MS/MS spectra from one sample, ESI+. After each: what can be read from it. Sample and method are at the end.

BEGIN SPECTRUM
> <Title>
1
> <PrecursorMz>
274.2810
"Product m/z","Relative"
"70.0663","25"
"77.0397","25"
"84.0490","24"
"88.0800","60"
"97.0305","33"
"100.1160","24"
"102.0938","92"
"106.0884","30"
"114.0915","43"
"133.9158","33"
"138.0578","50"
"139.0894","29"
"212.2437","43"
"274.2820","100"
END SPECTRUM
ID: Small ions: 70.0663 C4H8N+. Commonly read as 70.0663 (proline immonium), though other structures fit. Retention 1.0 min.

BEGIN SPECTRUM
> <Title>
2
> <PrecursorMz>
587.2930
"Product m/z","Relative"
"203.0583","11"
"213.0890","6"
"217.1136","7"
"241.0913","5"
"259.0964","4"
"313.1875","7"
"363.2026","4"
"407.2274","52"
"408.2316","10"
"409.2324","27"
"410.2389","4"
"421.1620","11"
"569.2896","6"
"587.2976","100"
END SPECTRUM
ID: Precursor loses C6H12O6 to 407.2274. Retention 1.2 min.

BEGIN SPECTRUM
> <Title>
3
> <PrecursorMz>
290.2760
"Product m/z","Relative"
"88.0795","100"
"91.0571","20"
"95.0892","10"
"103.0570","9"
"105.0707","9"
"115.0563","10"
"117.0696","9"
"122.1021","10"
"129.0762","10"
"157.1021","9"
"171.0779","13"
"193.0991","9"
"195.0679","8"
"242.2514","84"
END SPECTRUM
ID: Unknown. Retention 1.2 min.

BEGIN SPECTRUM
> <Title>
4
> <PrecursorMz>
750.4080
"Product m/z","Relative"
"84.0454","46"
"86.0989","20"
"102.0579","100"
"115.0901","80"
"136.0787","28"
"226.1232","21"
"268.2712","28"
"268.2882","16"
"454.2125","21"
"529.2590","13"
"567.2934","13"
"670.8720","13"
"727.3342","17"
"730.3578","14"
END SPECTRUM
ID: Small ions: 84.0454 C4H6NO+. Commonly read as 84.0454 (glutamate or glutamine fragment), though other structures fit. Retention 1.2 min.

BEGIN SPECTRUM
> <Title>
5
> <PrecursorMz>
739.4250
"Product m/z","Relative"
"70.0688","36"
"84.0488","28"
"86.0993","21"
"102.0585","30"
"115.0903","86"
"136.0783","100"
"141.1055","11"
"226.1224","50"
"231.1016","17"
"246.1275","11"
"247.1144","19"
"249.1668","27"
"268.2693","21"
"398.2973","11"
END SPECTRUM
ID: No annotation. Retention 1.3 min.

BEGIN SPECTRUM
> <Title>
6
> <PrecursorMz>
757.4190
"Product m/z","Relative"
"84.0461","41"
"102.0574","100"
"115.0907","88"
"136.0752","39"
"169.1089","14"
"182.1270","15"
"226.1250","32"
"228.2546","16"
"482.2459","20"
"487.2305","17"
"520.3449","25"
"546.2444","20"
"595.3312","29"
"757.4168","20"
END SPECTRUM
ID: Small ions: 169.1089 C7H13N4O+. Retention 1.3 min.

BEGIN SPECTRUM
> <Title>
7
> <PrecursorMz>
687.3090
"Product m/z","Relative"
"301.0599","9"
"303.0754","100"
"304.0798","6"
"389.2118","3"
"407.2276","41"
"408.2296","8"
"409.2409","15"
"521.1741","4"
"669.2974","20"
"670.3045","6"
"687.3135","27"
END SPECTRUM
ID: Precursor loses H2O to 669.2974. Tentative formulas, best first: C37H43N4O9+ 0.10. Retention 1.3 min.

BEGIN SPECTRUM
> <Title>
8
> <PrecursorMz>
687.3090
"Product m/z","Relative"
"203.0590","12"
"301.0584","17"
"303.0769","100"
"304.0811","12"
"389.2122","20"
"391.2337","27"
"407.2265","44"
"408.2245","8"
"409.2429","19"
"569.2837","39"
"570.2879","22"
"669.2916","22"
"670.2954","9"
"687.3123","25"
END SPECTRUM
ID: Composition C34H48NaO13+; not identified further. Retention 1.3 min.

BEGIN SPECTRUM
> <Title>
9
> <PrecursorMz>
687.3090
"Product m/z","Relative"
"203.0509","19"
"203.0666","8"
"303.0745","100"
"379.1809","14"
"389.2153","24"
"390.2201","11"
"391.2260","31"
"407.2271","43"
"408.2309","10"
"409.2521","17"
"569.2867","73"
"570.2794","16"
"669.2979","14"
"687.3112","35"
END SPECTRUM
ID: Tentatively CC1CCCC=CC=CC(O)CC(O)CC=CC=CC(OC2OC(COC(=O)CCC(=O)O)C(O)C(O)C2O)CC=CC=CC(=O)O1 or a related isomer (C34H48O13, [M+Na]+). Retention 1.3 min.
Candidates for C34H48O13 [M+Na]+, with the chance of each: CC1CCCC=CC=CC(O)CC(O)CC=CC=CC(OC2OC(COC(=O)CCC(=O)O)C(O)C(O)C2O)CC=CC=CC(=O)O1: 25%; Macrolactin W, CC1CCCC=CC=CC(O)CC(O)CC=CC=CC(OC(=O)CCC(=O)OC2OC(CO)C(O)C(O)C2O)CC=CC=CC(=O)O1: 4%; other: 71%
Peak assignments: m/z 687.3112 precursor; m/z 409.2521 C28H34NaO+; m/z 407.2271 C17H36NaO9+; m/z 391.2260 C24H32NaO3+; m/z 389.2153 C26H29O3+; m/z 303.0745 C12H15O9+

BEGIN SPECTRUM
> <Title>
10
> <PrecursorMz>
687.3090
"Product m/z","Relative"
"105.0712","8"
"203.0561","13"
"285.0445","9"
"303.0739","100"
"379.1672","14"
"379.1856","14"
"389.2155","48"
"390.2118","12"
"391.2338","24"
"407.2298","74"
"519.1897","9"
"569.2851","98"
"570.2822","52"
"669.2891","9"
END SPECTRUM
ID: Tentatively CC1CCCC=CC=CC(O)CC(O)CC=CC=CC(OC2OC(COC(=O)CCC(=O)O)C(O)C(O)C2O)CC=CC=CC(=O)O1 or a related isomer (C34H48O13, [M+Na]+). Retention 1.4 min.
Candidates for C34H48O13 [M+Na]+, with the chance of each: CC1CCCC=CC=CC(O)CC(O)CC=CC=CC(OC2OC(COC(=O)CCC(=O)O)C(O)C(O)C2O)CC=CC=CC(=O)O1: 25%; Macrolactin W, CC1CCCC=CC=CC(O)CC(O)CC=CC=CC(OC(=O)CCC(=O)OC2OC(CO)C(O)C(O)C2O)CC=CC=CC(=O)O1: 4%; other: 71%
Peak assignments: m/z 570.2822 C30H43NaO9+•; m/z 303.0739 C12H15O9+; m/z 285.0445 C6H14NaO11+; m/z 203.0561 C8H11O6+; m/z 105.0712 C8H9+

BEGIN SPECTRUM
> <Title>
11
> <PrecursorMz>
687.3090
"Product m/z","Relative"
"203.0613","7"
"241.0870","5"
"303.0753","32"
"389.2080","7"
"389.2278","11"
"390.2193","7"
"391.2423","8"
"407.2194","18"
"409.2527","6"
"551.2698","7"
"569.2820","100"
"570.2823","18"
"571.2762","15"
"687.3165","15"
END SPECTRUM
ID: Tentative formulas, best first: C37H43N4O9+ 0.17. Retention 1.4 min.

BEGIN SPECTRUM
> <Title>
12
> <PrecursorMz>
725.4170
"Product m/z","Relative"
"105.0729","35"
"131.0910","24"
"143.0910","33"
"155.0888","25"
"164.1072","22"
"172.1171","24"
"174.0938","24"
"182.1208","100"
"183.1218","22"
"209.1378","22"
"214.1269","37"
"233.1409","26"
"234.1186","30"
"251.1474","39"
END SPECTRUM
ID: No annotation. Retention 1.4 min.

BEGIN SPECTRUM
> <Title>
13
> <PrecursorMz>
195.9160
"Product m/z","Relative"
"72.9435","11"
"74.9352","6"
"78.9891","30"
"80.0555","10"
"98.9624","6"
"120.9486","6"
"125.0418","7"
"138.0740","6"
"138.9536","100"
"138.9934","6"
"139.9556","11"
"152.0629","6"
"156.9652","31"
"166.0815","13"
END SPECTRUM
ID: Reads as inorganic or metal-containing ion. Retention 1.7 min.

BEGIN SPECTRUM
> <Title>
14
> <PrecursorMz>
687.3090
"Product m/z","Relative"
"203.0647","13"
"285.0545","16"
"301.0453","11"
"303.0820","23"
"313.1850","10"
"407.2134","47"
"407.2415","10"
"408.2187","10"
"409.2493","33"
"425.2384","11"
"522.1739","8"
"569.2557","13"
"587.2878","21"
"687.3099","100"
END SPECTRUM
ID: Unassigned. Retention 1.7 min.

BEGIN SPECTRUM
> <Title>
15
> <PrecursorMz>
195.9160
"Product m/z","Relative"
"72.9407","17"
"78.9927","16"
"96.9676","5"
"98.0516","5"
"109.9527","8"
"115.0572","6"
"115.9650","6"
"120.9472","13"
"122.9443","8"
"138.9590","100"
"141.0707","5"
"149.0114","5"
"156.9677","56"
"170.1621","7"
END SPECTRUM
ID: Reads as inorganic or metal-containing ion. Retention 1.7 min.

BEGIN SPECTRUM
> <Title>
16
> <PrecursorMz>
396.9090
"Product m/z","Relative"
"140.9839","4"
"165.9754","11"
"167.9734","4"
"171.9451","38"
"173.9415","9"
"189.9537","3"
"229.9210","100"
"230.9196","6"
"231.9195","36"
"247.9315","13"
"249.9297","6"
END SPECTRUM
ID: Reads as inorganic or metal-containing ion. Retention 1.8 min.

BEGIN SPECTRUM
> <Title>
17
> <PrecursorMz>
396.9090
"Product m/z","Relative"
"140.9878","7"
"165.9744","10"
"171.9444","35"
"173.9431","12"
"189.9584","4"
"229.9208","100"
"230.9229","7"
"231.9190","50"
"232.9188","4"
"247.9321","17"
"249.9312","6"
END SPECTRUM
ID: Reads as inorganic or metal-containing ion. Retention 1.8 min.

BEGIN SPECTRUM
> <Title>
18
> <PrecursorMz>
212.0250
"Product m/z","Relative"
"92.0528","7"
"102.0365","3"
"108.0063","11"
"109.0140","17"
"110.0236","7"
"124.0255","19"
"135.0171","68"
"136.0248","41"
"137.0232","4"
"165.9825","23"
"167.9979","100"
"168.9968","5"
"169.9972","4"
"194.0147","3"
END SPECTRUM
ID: Precursor loses C2H6O to 165.9825. Tentative formulas, best first: C5H10NO6S+ 0.49. Retention 1.8 min.

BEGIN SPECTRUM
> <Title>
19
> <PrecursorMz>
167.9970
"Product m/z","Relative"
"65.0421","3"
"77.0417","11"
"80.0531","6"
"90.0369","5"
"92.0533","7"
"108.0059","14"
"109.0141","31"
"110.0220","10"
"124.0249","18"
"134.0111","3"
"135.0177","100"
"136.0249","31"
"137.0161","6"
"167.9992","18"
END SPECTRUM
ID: Tentative formulas, best first: C3H6NO5S+ 0.40. Retention 1.8 min.

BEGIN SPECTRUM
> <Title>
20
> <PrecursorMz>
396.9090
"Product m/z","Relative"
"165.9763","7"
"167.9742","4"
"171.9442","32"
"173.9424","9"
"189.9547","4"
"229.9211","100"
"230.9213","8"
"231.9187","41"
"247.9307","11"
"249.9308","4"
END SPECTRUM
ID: Reads as inorganic or metal-containing ion. Retention 1.8 min.

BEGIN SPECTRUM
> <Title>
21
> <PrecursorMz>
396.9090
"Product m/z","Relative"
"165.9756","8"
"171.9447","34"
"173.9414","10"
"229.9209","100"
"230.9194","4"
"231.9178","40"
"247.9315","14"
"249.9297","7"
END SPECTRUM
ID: Reads as inorganic or metal-containing ion. Retention 1.8 min.

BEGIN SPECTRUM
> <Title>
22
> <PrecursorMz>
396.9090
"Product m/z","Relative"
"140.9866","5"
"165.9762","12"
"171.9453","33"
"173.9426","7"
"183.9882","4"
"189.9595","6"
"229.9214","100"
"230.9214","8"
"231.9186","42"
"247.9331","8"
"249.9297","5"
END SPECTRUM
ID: Reads as inorganic or metal-containing ion. Retention 1.8 min.

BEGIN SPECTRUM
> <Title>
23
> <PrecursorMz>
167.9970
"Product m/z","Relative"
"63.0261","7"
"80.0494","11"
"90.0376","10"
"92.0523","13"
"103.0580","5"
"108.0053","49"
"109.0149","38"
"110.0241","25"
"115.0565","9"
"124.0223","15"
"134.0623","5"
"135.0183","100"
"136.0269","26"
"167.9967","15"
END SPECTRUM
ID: No confident match or formula. Retention 1.8 min.

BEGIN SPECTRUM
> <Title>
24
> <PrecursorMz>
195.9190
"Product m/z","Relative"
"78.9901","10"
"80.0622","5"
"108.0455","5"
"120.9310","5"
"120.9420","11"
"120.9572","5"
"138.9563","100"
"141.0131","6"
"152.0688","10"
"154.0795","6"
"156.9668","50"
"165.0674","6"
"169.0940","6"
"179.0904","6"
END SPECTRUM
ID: Reads as inorganic or metal-containing ion. Retention 1.9 min.

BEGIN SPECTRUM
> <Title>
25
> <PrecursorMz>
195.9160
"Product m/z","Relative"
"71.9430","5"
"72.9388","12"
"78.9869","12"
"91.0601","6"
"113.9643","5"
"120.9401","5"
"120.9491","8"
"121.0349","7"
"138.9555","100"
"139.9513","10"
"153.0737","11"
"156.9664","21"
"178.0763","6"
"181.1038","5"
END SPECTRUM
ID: Reads as inorganic or metal-containing ion. Retention 1.9 min.

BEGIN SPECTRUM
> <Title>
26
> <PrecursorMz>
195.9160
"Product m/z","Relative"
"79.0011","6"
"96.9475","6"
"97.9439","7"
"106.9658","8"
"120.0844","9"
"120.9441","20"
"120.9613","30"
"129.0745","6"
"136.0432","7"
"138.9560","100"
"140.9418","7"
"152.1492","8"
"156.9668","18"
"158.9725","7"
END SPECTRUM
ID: Reads as inorganic or metal-containing ion. This scan alone may not settle the call. Retention 2.0 min.

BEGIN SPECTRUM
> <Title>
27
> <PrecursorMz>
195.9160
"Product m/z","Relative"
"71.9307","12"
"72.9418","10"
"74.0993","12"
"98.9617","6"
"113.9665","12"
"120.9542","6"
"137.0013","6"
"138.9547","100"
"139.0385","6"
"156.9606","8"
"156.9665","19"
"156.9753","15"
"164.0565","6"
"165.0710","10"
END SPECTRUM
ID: Reads as inorganic or metal-containing ion. Retention 2.1 min.

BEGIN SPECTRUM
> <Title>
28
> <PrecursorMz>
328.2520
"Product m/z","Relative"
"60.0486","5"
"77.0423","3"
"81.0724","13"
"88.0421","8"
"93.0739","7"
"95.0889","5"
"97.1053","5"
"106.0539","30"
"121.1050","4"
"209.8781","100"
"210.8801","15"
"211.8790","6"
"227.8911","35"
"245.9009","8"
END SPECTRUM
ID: Tentative composition C18H34NO4+. Much of the strong signal is not assigned to this ion. Retention 2.1 min.

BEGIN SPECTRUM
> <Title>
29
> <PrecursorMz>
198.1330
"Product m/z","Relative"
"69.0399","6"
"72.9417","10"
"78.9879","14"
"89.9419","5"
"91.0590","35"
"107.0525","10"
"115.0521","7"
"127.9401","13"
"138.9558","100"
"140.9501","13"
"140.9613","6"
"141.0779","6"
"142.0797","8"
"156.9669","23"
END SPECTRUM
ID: Tentative composition C11H20NS+. This scan alone may not settle the call. Much of the strong signal is not assigned to this ion. Retention 2.2 min.

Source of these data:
Sample origin: Bacillus velezensis and Rhizoctonia solani
Instrument: Xevo G2 Q-Tof
Preparation in this study: Extracts from agar cultures analysed by LC-MS on a Xevo G2 Q-Tof, centroid data; three injections per sample.
Treatment: co-culture with R. solani
Setting: co-culture zone, B. velezensis side
Title: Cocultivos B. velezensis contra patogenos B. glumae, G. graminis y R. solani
Keywords: coculture
